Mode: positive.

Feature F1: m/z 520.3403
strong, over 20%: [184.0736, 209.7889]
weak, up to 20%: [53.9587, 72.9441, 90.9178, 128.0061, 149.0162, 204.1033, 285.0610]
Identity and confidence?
Best ion formula, uncertain: C26H51NO7P+. Elutes at 4.5 min.

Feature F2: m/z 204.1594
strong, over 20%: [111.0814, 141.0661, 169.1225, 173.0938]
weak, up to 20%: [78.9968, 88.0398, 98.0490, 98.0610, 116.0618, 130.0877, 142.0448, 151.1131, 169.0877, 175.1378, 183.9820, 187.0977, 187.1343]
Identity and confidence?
Ion formula C10H22NO3+; adduct and structure open. Elutes at 1.6 min.

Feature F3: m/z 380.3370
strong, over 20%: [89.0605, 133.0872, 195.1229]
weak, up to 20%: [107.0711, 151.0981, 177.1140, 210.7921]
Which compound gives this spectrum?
By mass alone: 151.0981 C6H15O4+, 133.0872 C6H13O3+, 89.0605 C4H9O2+. Elutes at 5.7 min.

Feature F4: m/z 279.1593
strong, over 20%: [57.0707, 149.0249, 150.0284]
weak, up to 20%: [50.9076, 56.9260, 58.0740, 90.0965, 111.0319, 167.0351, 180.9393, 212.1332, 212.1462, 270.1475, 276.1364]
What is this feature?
Likely formula C16H22O4 ([M+H]+, ion C16H23O4+). Elutes at 4.2 min.
Fragment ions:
  57.0707 C4H9+
  149.0249 C8H5O3+
  167.0351 C8H7O4+
Chance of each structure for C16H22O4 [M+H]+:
  Diisobutyl phthalate, CC(C)COC(=O)c1ccccc1C(=O)OCC(C)C: 23%
  Dibutyl phthalate, CCCCOC(=O)c1ccccc1C(=O)OCCCC: 8%
  MEHP, CCCCC(CC)COC(=O)c1ccccc1C(=O)O: 6%
  Octyl hydrogen phthalate, CCCCCCCCOC(=O)c1ccccc1C(=O)O: 4%
  none of these: 59%

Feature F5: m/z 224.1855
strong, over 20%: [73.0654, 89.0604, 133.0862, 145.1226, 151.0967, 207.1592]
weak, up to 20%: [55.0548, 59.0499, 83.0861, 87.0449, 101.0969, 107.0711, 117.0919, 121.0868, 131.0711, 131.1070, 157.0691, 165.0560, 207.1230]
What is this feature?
Ion formula C10H26NO4+; adduct and structure open. Another ion of the same compound would help confirm this. Elutes at 1.7 min.

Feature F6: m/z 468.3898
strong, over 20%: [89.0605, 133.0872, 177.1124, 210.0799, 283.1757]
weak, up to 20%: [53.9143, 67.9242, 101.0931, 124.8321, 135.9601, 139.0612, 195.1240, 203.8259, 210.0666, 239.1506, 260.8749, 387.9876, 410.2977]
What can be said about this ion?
Best ion formula, uncertain: C24H54NO7+. This spectrum alone may not be enough to confirm it. Elutes at 5.6 min.

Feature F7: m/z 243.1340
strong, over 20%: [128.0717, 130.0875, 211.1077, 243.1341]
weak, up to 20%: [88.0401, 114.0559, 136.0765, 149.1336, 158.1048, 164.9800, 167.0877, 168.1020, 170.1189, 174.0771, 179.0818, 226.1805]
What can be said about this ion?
By mass alone: 170.1189 C9H16NO2+, 130.0875 C6H12NO2+, 128.0717 C6H10NO2+, 114.0559 C5H8NO2+, 88.0401 C3H6NO2+. Elutes at 1.7 min.

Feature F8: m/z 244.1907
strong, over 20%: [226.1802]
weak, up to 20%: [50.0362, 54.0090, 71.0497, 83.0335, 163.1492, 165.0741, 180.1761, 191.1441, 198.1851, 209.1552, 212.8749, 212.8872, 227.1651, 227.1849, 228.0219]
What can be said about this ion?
Ion formula C13H26NO3+; adduct and structure open. Elutes at 1.8 min.

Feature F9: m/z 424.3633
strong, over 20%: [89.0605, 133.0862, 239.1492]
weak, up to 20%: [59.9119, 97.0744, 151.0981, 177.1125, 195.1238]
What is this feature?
Best ion formula, uncertain: C22H50NO6+. This spectrum alone may not be enough to confirm it. Elutes at 5.5 min.

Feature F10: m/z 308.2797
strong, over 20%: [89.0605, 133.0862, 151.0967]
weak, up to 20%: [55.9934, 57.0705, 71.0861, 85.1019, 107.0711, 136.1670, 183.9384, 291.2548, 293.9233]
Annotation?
Best ion formula, uncertain: C16H38NO4+. This spectrum alone may not be enough to confirm it. Elutes at 4.8 min.
Fragment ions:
  57.0705 C4H9+
  71.0861 C5H11+
  85.1019 C6H13+
  107.0711 C4H11O3+
  291.2548 C16H35O4+ (loss of NH3)
Chance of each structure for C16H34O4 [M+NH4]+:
  2-[2-(2-decoxyethoxy)ethoxy]ethanol, CCCCCCCCCCOCCOCCOCCO: 25%
  2-[2-(2-decan-2-yloxyethoxy)ethoxy]ethanol, CCCCCCCCC(C)OCCOCCOCCO: 11%
  none of these: 64%

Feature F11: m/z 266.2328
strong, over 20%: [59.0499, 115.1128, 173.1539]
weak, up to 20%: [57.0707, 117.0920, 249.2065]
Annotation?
[M+NH4]+ of C13H28O4; a weak lead is Tri(propylene glycol) butyl ether, CCCCOCC(C)OCC(C)OCC(C)O or something close to it. Class: Organooxygen compounds. Elutes at 2.5 min.
Fragment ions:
  57.0707 C4H9+
  59.0499 C3H7O+
  115.1128 C7H15O+
  117.0920 C6H13O2+
Chance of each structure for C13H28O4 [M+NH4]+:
  Tri(propylene glycol) butyl ether, CCCCOCC(C)OCC(C)OCC(C)O: 37%
  3-[3-(3-butoxypropoxy)propoxy]propan-1-ol, CCCCOCCCOCCCOCCCO: 14%
  none of these: 49%

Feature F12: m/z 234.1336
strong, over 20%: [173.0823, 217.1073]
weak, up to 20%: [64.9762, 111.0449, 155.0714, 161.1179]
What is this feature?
Ion formula C10H20NO5+; adduct and structure open. Elutes at 1.6 min.

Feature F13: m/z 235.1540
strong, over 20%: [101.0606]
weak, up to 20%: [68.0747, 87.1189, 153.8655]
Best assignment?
Likely formula C11H22O5 ([M+H]+, ion C11H23O5+). Elutes at 1.7 min.
Fragment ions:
  101.0606 C5H9O2+

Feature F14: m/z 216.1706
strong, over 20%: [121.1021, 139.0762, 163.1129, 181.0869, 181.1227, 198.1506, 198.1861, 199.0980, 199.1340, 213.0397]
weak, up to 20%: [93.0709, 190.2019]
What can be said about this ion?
No annotation. Elutes at 1.6 min.

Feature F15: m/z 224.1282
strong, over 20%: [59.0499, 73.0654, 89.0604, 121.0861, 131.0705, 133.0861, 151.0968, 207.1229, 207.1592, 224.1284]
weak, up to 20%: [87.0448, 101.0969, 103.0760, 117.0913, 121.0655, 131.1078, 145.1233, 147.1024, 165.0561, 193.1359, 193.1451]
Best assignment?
Losses from the precursor: C3H9N to 165.0561. By mass alone: 145.1233 C8H17O2+, 131.1078 C7H15O2+, 103.0760 C5H11O2+, 101.0969 C6H13O+, 89.0604 C4H9O2+, 87.0448 C4H7O2+, 73.0654 C4H9O+, 59.0499 C3H7O+. Elutes at 1.6 min.

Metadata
Source: Komagataella phaffii
MS platform: Q Exactive HF
Sample: method: reverse phase C18 (HSS T3), positive mode, Q Exactive HF; extract: lipid extract
Dataset: Komagataella phaffii lipids RP 27min
